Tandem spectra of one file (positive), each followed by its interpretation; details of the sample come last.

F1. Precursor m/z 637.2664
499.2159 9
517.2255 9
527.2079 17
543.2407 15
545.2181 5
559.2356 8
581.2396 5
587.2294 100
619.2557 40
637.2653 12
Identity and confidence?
Likely formula C36H36N4O7 ([M+H]+, ion C36H37N4O7+). Collision energy 27.5.
Annotated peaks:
559.2356: C34H31N4O4+ (C2H6O3 lost)
581.2396: C33H33N4O6+ (C3H4O lost)
587.2294: C35H31N4O5+ (CH6O2 lost)
619.2557: C36H35N4O6+ (H2O lost)
637.2653: C36H37N4O7+ precursor

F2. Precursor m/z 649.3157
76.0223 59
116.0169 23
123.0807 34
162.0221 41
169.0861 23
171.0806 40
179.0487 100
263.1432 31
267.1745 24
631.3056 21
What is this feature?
Precursor loses H2O to 631.3056. By mass alone: 123.0807 C8H11O+. Formula: undetermined. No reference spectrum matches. Collision energy 27.5.

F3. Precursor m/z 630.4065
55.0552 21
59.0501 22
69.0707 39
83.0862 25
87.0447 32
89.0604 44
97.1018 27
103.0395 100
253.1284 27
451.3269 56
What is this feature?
By mass alone: 103.0395 C4H7O3+, 97.1018 C7H13+, 89.0604 C4H9O2+, 87.0447 C4H7O2+, 83.0862 C6H11+. Possible markers: 89.0604 (polyethylene glycol unit). Ranked ion formulas (unconfirmed): C29H60NO13+ (84% of fragment height). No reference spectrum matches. Collision energy 27.5.

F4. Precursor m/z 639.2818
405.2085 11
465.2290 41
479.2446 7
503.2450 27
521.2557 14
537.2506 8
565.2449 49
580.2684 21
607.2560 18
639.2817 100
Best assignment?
Best ion formula, uncertain: C36H39N4O7+. Collision energy 27.5.
Annotated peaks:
537.2506: C32H33N4O4+ (C4H6O3 lost)
565.2449: C33H33N4O5+ (C3H6O2 lost)
580.2684: C34H36N4O5+•
607.2560: C35H35N4O6+ (CH4O lost)
639.2817: C36H39N4O7+ precursor

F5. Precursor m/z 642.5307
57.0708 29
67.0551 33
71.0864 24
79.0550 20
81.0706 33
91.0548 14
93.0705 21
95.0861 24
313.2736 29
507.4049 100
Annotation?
By mass alone: 95.0861 C7H11+, 93.0705 C7H9+, 91.0548 C7H7+, 81.0706 C6H9+, 79.0550 C6H7+. Formula: undetermined. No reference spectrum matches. Collision energy 27.5.

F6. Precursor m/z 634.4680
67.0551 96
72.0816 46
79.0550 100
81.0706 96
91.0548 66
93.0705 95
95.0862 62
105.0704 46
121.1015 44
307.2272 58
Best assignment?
Best ion formula, uncertain: C37H64NO7+. Collision energy 27.5.
Annotated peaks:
67.0551: C5H7+
79.0550: C6H7+
81.0706: C6H9+
91.0548: C7H7+
93.0705: C7H9+
95.0862: C7H11+
105.0704: C8H9+
121.1015: C9H13+
307.2272: C19H31O3+

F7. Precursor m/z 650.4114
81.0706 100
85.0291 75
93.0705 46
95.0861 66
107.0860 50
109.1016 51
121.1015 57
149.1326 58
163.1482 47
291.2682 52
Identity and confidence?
Likely formula C32H56O12 ([M+NH4]+, ion C32H60NO12+). Collision energy 27.5.
Annotated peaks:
81.0706: C6H9+
85.0291: C4H5O2+
93.0705: C7H9+
95.0861: C7H11+
107.0860: C8H11+
109.1016: C8H13+
121.1015: C9H13+
149.1326: C11H17+
163.1482: C12H19+
291.2682: C20H35O+

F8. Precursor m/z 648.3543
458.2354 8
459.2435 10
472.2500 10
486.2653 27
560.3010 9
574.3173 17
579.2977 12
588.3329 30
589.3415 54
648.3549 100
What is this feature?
Ranked ion formulas (unconfirmed): C38H50NO8+ (88% of fragment height). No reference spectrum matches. Collision energy 27.5.

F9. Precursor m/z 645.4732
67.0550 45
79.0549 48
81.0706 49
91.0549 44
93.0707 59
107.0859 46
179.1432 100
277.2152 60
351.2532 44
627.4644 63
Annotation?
Likely formula C39H64O7 ([M+H]+, ion C39H65O7+). Collision energy 27.5.
Annotated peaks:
67.0550: C5H7+
79.0549: C6H7+
81.0706: C6H9+
91.0549: C7H7+
93.0707: C7H9+
107.0859: C8H11+
179.1432: C12H19O+
351.2532: C21H35O4+
627.4644: C39H63O6+ (H2O lost)

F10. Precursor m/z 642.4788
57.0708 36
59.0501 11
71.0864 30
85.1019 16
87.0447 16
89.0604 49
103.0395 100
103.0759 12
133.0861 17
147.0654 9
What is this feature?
[M+NH4]+ of C32H64O11; a weak lead is CCCCCCCCCCCCCCOCCOCCOCCOCCOCCOCCOCCOCCOCC(=O)O or something close to it. Collision energy 27.5.
Annotated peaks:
57.0708: C4H9+
59.0501: C3H7O+
71.0864: C5H11+
85.1019: C6H13+
87.0447: C4H7O2+
89.0604: C4H9O2+
103.0395: C4H7O3+
103.0759: C5H11O2+
133.0861: C6H13O3+
147.0654: C6H11O4+
Structure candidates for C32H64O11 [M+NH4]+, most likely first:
CCCCCCCCCCCCCCOCCOCCOCCOCCOCCOCCOCCOCCOCC(=O)O (52%)
CCCCCCCCCCOCCOCCOCCOCCOCCOCCOCCOCCOCC(=O)OC(C)(C)C (6%)
none of these (42%)

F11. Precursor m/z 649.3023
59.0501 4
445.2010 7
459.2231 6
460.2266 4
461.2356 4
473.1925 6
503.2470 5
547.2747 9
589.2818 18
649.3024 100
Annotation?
Precursor loses C2H4O2 to 589.2818, C6H10O4 to 503.2470. Formula: undetermined. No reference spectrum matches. Collision energy 27.5.

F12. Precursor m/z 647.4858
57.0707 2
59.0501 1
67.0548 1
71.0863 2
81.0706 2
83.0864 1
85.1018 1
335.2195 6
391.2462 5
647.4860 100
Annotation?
Best ion formula, uncertain: C37H68NaO7+. Collision energy 27.5.
Annotated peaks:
57.0707: C4H9+
59.0501: C3H7O+
67.0548: C5H7+
71.0863: C5H11+
81.0706: C6H9+
83.0864: C6H11+
85.1018: C6H13+
335.2195: C18H32NaO4+
391.2462: C21H36NaO5+
647.4860: C37H68NaO7+ precursor

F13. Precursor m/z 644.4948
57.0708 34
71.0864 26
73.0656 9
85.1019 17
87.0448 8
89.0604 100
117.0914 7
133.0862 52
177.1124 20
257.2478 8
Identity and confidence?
[M+NH4]+ of C32H66O11; a weak lead is CCCCCCCCCCCCOCCOCCOCCOCCOCCOCCOCCOCCOCCOCCO or something close to it. Class: Organooxygen compounds. Collision energy 27.5.
Annotated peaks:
57.0708: C4H9+
71.0864: C5H11+
73.0656: C4H9O+
85.1019: C6H13+
87.0448: C4H7O2+
89.0604: C4H9O2+
117.0914: C6H13O2+
133.0862: C6H13O3+
177.1124: C8H17O4+
257.2478: C16H33O2+
Structure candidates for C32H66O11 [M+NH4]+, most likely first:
CCCCCCCCCCCCOCCOCCOCCOCCOCCOCCOCCOCCOCCOCCO (53%)
none of these (47%)

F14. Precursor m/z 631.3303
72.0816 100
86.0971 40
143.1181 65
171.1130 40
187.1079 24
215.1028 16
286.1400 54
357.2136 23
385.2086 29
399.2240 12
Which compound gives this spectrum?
Best ion formula, uncertain: C27H47N6O11+. Collision energy 27.5.
Annotated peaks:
72.0816: C4H10N+
86.0971: C5H12N+
143.1181: C7H15N2O+
171.1130: C8H15N2O2+
187.1079: C8H15N2O3+
215.1028: C9H15N2O4+
286.1400: C12H20N3O5+
Structure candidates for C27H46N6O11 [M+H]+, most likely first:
CCC(C)C(NC(=O)CN)C(=O)NC(C(=O)NC(CC(=O)O)C(=O)NC(CCC(=O)O)C(=O)NC(C(=O)O)C(C)C)C(C)C (in silico) (11%)
none of these (89%)

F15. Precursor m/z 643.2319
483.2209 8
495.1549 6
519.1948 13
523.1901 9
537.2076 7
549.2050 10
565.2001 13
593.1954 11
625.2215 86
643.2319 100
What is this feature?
Precursor loses H2O to 625.2215. Formula: undetermined. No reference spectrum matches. Collision energy 27.5.

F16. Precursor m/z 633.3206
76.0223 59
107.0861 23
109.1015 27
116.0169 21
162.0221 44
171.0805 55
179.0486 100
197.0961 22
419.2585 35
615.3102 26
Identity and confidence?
Precursor loses H2O to 615.3102. By mass alone: 109.1015 C8H13+, 107.0861 C8H11+. Formula: undetermined. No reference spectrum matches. Collision energy 27.5.

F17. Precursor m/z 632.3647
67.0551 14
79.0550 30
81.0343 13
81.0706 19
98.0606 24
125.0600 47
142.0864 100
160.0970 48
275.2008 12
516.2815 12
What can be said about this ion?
Best ion formula, uncertain: C31H54NO12+. Collision energy 27.5.
Annotated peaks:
67.0551: C5H7+
79.0550: C6H7+
81.0343: C5H5O+
81.0706: C6H9+
98.0606: C5H8NO+
125.0600: C7H9O2+
142.0864: C7H12NO2+
160.0970: C7H14NO3+
275.2008: C18H27O2+
516.2815: C25H42NO10+ (C6H12O2 lost)

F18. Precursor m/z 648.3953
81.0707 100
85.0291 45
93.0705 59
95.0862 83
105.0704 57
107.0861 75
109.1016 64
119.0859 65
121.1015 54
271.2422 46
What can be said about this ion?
[M+NH4]+ of C32H54O12; a weak lead is Lyciumoside I, C=CC(C)(CCC=C(C)CCC=C(C)CCC=C(C)COC1OC(CO)C(O)C(O)C1O)OC1OC(CO)C(O)C(O)C1O or something close to it. Class: Prenol lipids. Collision energy 27.5.
Annotated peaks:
81.0707: C6H9+
85.0291: C4H5O2+
93.0705: C7H9+
95.0862: C7H11+
105.0704: C8H9+
107.0861: C8H11+
109.1016: C8H13+
119.0859: C9H11+
121.1015: C9H13+
271.2422: C20H31+

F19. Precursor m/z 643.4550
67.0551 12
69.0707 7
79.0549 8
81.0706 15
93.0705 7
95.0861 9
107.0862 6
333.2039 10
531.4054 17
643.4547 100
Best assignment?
By mass alone: 107.0862 C8H11+, 95.0861 C7H11+, 93.0705 C7H9+, 81.0706 C6H9+, 79.0549 C6H7+. Formula: undetermined. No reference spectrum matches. Collision energy 27.5.

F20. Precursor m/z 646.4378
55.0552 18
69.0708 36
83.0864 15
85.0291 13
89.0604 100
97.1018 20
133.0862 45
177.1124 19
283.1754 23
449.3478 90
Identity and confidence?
Best ion formula, uncertain: C30H64NO13+. The call may need more than this one scan. Collision energy 27.5.
Annotated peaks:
55.0552: C4H7+
69.0708: C5H9+
83.0864: C6H11+
85.0291: C4H5O2+
89.0604: C4H9O2+
97.1018: C7H13+
133.0862: C6H13O3+
177.1124: C8H17O4+
283.1754: C12H27O7+
449.3478: C24H49O7+ (C6H15NO6 lost)
Structure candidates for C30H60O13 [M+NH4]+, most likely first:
CCCCCCCC(=O)OCCOCCOCCOCCOCCOCCOCCOCCOCCOCCOCCO (45%)
CCCCC(CC)C(=O)OCCOCCOCCOCCOCCOCCOCCOCCOCCOCCOCCO (5%)
none of these (50%)

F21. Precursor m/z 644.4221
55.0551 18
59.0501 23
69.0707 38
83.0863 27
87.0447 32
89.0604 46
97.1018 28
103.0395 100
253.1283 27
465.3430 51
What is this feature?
Ranked ion formulas (unconfirmed): C30H62NO13+ (81% of fragment height). The first would be C30H58O13 as [M+NH4]+. Under C30H62NO13+: fragment formulas: 465.3430 C24H49O8+, 253.1283 C10H21O7+, 103.0395 C4H7O3+, 97.1018 C7H13+, 89.0604 C4H9O2+, 87.0447 C4H7O2+, 83.0863 C6H11+, 69.0707 C5H9+, 59.0501 C3H7O+, 55.0551 C4H7+. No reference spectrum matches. Collision energy 27.5.

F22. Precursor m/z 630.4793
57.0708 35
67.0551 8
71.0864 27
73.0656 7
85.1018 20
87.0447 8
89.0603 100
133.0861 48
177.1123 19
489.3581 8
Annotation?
[M+NH4]+ of C31H64O11; a weak lead is CCCCCCCCCCCOCCOCCOCCOCCOCCOCCOCCOCCOCCOCCO or something close to it. Collision energy 27.5.
Annotated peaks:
57.0708: C4H9+
67.0551: C5H7+
71.0864: C5H11+
73.0656: C4H9O+
85.1018: C6H13+
87.0447: C4H7O2+
89.0603: C4H9O2+
133.0861: C6H13O3+
177.1123: C8H17O4+
Structure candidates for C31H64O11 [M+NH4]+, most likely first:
CCCCCCCCCCCOCCOCCOCCOCCOCCOCCOCCOCCOCCOCCO (59%)
none of these (41%)

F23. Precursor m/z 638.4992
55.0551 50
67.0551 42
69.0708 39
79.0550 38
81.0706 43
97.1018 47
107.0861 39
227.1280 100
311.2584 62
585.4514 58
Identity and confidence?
Best ion formula, uncertain: C37H68NO7+. Collision energy 27.5.
Annotated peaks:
55.0551: C4H7+
67.0551: C5H7+
69.0708: C5H9+
79.0550: C6H7+
81.0706: C6H9+
97.1018: C7H13+
107.0861: C8H11+
227.1280: C12H19O4+
311.2584: C19H35O3+
585.4514: C37H61O5+ (2 H2O + NH3 lost)

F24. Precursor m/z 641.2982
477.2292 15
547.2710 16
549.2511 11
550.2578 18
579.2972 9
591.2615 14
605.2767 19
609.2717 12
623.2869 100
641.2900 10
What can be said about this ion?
Likely formula C36H40N4O7 ([M+H]+, ion C36H41N4O7+). Class: Tetrapyrroles and derivatives. Collision energy 27.5.
Annotated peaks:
549.2511: C33H33N4O4+ (C3H8O3 lost)
550.2578: C30H36N3O7+ (C6H5N lost)
579.2972: C35H39N4O4+ (CH2O3 lost)
591.2615: C35H35N4O5+ (CH6O2 lost)
605.2767: C36H37N4O5+ (2 H2O lost)
609.2717: C35H37N4O6+ (CH4O lost)
623.2869: C36H39N4O6+ (H2O lost)

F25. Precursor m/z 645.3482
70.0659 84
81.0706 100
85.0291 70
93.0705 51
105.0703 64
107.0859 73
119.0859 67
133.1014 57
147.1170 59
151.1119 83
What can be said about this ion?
By mass alone: 151.1119 C10H15O+, 147.1170 C11H15+, 133.1014 C10H13+, 119.0859 C9H11+, 107.0859 C8H11+, 105.0703 C8H9+, 93.0705 C7H9+, 85.0291 C4H5O2+, 81.0706 C6H9+. Formula: undetermined. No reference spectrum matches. Collision energy 27.5.

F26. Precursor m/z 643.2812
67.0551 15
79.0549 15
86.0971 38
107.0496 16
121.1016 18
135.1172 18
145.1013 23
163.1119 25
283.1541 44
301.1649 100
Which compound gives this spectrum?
By mass alone: 163.1119 C11H15O+, 145.1013 C11H13+, 135.1172 C10H15+, 121.1016 C9H13+, 107.0496 C7H7O+, 86.0971 C5H12N+, 79.0549 C6H7+. Possible markers: 86.0971 (leucine or isoleucine immonium). Ranked ion formulas (unconfirmed): C40H39N2O6+ (84% of fragment height). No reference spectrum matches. Collision energy 27.5.

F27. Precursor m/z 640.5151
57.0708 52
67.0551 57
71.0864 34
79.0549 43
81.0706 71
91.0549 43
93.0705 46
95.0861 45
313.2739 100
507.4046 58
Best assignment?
Likely formula C37H66O7 ([M+NH4]+, ion C37H70NO7+). Collision energy 27.5.
Annotated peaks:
57.0708: C4H9+
67.0551: C5H7+
71.0864: C5H11+
79.0549: C6H7+
81.0706: C6H9+
91.0549: C7H7+
93.0705: C7H9+
95.0861: C7H11+
313.2739: C19H37O3+
507.4046: C31H55O5+ (C6H15NO2 lost)

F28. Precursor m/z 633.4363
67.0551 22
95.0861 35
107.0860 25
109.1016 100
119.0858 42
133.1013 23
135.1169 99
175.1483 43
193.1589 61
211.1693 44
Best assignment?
Best ion formula, uncertain: C37H61O8+. Collision energy 27.5.
Annotated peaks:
67.0551: C5H7+
95.0861: C7H11+
107.0860: C8H11+
109.1016: C8H13+
119.0858: C9H11+
133.1013: C10H13+
135.1169: C10H15+
175.1483: C13H19+
193.1589: C13H21O+
211.1693: C13H23O2+

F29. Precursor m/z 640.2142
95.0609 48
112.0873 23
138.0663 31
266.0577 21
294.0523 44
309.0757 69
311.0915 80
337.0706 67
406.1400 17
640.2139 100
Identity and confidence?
Likely formula C31H33N3O12 ([M+H]+, ion C31H34N3O12+). Collision energy 27.5.
Annotated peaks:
95.0609: C5H7N2+
112.0873: C5H10N3+
138.0663: C6H8N3O+
266.0577: C14H8N3O3+
294.0523: C15H8N3O4+
311.0915: C18H15O5+
406.1400: C22H20N3O5+
640.2139: C31H34N3O12+ precursor

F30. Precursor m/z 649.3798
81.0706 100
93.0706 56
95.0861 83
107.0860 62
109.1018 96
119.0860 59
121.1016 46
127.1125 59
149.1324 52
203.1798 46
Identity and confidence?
By mass alone: 149.1324 C11H17+, 127.1125 C8H15O+, 121.1016 C9H13+, 119.0860 C9H11+, 109.1018 C8H13+, 107.0860 C8H11+, 95.0861 C7H11+, 93.0706 C7H9+, 81.0706 C6H9+. Formula: undetermined. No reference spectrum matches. Collision energy 27.5.

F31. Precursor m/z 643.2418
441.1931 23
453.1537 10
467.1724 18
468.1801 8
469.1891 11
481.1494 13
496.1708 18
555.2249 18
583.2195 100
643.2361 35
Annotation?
Best ion formula, uncertain: C34H35N4O9+. Collision energy 27.5.
Annotated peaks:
453.1537: C23H23N3O7+•
469.1891: C27H25N4O4+ (C7H10O5 lost)
555.2249: C31H31N4O6+ (C3H4O3 lost)
583.2195: C32H31N4O7+ (C2H4O2 lost)
643.2361: C34H35N4O9+ precursor

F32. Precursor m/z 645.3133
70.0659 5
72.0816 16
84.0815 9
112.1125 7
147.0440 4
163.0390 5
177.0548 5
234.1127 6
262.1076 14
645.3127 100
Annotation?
By mass alone: 112.1125 C7H14N+, 84.0815 C5H10N+. Possible markers: 84.0815 (lysine or pipecolate immonium). Formula: undetermined. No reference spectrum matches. Collision energy 27.5.

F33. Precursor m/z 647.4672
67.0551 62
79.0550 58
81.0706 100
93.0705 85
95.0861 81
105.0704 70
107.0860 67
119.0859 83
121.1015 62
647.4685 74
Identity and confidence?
Best ion formula, uncertain: C42H63O5+. Collision energy 27.5.
Annotated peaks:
67.0551: C5H7+
79.0550: C6H7+
81.0706: C6H9+
93.0705: C7H9+
95.0861: C7H11+
105.0704: C8H9+
107.0860: C8H11+
119.0859: C9H11+
121.1015: C9H13+
647.4685: C42H63O5+ precursor

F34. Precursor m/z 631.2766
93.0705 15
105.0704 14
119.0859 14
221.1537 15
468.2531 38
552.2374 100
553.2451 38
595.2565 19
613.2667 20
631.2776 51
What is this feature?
Precursor loses H2O to 613.2667, 2 H2O to 595.2565. Ranked ion formulas (unconfirmed): C33H43O12+ (89% of fragment height); C34H39N4O8+ (93% of fragment height). The first would be C33H42O12 as [M+H]+. Under C33H43O12+: assigned ions: 613.2667 C33H41O11+, 595.2565 C33H39O10+, 553.2451 C31H37O9+, 221.1537 C14H21O2+, 119.0859 C9H11+, 105.0704 C8H9+, 93.0705 C7H9+. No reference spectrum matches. Collision energy 27.5.

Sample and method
Species named by the depositors: Lycium chinense
MS platform: Q Exactive
Dataset: Reference metabolome of Lycium chinense, several tissues, redundant spectra removed
